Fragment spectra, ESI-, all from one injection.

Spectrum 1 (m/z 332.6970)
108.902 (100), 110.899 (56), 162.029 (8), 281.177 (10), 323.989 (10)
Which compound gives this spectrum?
Reads as inorganic or metal-containing ion. A better scan would help confirm this. Eluted at 1316 s. CE 35.

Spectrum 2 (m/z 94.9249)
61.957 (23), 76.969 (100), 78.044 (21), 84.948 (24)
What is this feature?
Reads as inorganic or metal-containing ion. Eluted at 1316 s. CE 35.

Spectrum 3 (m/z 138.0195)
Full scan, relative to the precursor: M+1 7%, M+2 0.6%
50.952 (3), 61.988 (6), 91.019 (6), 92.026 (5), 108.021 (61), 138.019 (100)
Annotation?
Ion C6H4NO3-, likely [M-H]- of C6H5NO3; structure open. Eluted at 1315 s. CE 35.

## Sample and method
Sample origin: Vibrio cholerae
Acquired on: Thermo Fusion Orbitrap
Study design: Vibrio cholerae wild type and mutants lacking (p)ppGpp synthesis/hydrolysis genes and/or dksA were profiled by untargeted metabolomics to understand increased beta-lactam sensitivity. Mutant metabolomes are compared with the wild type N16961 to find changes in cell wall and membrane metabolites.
Strain: N16961 background
Method: hilic neg
Material: bacterial cells
Sample: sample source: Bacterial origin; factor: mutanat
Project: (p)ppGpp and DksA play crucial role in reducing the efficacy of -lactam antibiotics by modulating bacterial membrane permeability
